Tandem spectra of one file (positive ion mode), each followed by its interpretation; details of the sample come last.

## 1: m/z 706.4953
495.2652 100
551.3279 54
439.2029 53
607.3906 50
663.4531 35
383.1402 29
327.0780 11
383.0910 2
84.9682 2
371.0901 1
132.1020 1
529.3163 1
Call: Ranked ion formulas (unconfirmed): C46H64N3O3+, score 0.13. It comes off at 11.9 min.

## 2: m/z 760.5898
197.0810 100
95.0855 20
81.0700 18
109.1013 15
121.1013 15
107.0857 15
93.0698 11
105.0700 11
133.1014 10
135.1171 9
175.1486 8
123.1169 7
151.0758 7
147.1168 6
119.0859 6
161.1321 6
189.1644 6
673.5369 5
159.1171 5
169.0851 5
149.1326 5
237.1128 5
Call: By mass alone: 161.1321 C12H17+, 159.1171 C12H15+, 151.0758 C9H11O2+, 147.1168 C11H15+, 135.1171 C10H15+, 133.1014 C10H13+, 123.1169 C9H15+, 121.1013 C9H13+, 119.0859 C9H11+, 109.1013 C8H13+, 107.0857 C8H11+, 105.0700 C8H9+, 95.0855 C7H11+, 93.0698 C7H9+, 81.0700 C6H9+. It comes off at 12.3 min.

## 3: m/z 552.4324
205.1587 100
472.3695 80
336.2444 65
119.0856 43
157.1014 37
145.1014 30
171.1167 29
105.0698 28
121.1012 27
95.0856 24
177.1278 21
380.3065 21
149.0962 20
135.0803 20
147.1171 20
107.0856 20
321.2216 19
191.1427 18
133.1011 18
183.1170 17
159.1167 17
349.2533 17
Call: By mass alone: 171.1167 C13H15+, 159.1167 C12H15+, 157.1014 C12H13+, 149.0962 C10H13O+, 147.1171 C11H15+, 145.1014 C11H13+, 133.1011 C10H13+, 121.1012 C9H13+, 119.0856 C9H11+, 107.0856 C8H11+, 105.0698 C8H9+, 95.0856 C7H11+. It comes off at 12.4 min.

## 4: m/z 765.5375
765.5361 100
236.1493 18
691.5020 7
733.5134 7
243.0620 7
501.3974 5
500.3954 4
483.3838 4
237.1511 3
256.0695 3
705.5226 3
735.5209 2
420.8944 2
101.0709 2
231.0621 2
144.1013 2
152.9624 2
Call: Neutral losses: CH4O to 733.5134. By mass alone: 101.0709 C4H9N2O+. It comes off at 12.6 min.

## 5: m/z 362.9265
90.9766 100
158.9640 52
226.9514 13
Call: Reads as salt cluster ion (C5H5O10Na6+). (p = 0.94). It comes off at 13.7 min.

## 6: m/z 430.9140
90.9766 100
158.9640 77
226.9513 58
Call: Reads as salt cluster ion (C6H6O12Na7+). (p = 0.84). It comes off at 13.7 min.

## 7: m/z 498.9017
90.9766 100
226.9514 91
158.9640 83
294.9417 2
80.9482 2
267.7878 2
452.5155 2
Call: Reads as salt cluster ion (C7H3O10F6Na6+). (p = 0.96). It comes off at 13.7 min.

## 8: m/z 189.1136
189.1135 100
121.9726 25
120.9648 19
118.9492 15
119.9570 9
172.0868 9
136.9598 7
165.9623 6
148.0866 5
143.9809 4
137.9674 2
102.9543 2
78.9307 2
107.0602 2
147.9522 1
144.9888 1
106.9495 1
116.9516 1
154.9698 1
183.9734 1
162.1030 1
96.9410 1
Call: Likely inorganic or metal-containing ion. (p = 0.80). It comes off at 13.7 min.

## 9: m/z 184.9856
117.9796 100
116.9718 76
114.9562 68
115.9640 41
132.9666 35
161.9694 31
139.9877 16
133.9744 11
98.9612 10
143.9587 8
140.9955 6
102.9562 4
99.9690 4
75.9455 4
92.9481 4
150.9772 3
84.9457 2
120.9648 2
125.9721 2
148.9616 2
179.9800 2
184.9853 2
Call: Likely inorganic or metal-containing ion. (p = 0.80). It comes off at 13.7 min.

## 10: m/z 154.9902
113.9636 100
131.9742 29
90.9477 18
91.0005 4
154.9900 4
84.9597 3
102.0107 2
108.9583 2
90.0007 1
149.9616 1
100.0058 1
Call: Likely inorganic or metal-containing ion. (p = 0.80). It comes off at 13.8 min.

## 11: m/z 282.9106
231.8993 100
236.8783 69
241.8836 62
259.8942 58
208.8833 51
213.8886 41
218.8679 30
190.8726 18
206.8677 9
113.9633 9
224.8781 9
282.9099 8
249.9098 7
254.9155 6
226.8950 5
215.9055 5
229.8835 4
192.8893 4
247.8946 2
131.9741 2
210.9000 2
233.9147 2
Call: Likely inorganic or metal-containing ion. (p = 0.80). It comes off at 13.8 min.

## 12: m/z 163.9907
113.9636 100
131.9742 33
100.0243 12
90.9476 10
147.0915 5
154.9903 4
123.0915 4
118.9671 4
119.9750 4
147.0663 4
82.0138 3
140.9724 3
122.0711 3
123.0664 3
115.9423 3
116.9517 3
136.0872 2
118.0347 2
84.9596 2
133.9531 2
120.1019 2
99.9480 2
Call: Likely inorganic or metal-containing ion. (p = 0.80). It comes off at 13.8 min.

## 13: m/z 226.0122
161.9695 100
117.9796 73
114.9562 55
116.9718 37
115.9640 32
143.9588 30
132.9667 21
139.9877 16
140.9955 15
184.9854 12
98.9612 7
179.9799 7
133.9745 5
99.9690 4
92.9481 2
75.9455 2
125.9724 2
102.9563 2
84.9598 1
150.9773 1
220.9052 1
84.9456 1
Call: Likely inorganic or metal-containing ion. (p = 0.80). It comes off at 13.8 min.

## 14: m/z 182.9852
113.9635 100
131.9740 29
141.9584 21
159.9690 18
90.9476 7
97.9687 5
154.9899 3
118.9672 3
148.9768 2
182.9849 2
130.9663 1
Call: Likely inorganic or metal-containing ion. (p = 0.80). It comes off at 13.8 min.

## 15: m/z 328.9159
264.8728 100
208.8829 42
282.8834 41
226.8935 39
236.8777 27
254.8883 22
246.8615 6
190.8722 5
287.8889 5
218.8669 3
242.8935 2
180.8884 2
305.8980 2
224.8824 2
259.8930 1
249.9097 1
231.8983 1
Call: Likely inorganic or metal-containing ion. (p = 0.80). It comes off at 13.8 min.

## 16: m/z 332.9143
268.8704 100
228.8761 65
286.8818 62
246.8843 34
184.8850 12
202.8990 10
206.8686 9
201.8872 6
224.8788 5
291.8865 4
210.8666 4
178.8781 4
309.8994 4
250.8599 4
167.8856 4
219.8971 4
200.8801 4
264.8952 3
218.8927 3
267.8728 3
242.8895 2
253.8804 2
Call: Likely inorganic or metal-containing ion. (p = 0.80). It comes off at 13.8 min.

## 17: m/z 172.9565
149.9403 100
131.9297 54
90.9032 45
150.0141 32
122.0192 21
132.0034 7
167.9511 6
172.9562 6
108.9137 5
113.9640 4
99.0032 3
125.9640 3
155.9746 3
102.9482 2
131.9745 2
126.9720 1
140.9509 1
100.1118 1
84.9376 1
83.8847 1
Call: Likely inorganic or metal-containing ion. (p = 0.80). It comes off at 13.8 min.

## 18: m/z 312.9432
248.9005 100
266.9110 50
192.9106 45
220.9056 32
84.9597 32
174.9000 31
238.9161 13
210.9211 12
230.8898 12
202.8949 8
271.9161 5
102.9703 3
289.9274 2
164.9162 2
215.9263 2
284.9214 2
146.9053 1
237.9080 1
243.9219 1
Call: Likely inorganic or metal-containing ion. (p = 0.80). It comes off at 13.8 min.

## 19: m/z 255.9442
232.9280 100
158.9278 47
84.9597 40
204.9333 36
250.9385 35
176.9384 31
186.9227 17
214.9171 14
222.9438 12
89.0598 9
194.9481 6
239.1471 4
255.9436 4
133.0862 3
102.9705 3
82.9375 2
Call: Likely inorganic or metal-containing ion. (p = 0.80). It comes off at 13.8 min.

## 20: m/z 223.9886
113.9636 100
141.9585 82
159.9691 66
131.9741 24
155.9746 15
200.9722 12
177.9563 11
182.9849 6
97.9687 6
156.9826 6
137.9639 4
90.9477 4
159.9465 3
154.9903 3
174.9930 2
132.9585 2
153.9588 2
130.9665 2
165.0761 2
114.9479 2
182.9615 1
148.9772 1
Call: Likely inorganic or metal-containing ion. (p = 0.80). It comes off at 13.8 min.

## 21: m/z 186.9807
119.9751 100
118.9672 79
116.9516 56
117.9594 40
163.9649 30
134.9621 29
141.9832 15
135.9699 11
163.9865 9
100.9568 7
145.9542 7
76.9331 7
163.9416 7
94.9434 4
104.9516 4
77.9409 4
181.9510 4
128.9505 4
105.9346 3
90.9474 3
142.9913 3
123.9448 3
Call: Likely inorganic or metal-containing ion. (p = 0.80). It comes off at 13.8 min.

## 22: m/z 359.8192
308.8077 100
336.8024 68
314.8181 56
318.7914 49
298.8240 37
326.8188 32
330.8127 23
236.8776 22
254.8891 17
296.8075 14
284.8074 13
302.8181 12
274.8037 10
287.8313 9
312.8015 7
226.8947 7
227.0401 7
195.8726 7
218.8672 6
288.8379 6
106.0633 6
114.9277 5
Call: Likely inorganic or metal-containing ion. (p = 0.80). It comes off at 13.8 min.

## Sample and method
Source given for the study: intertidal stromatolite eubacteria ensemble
Acquired on: Q Exactive
Preparation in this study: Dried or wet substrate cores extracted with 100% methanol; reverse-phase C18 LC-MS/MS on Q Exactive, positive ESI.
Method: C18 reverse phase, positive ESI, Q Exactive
Material: stromatolite substrate core
Extract: methanol (100%)
Setting: Middle of pool
Core depth: 2-3cm
Time: day 2
Study: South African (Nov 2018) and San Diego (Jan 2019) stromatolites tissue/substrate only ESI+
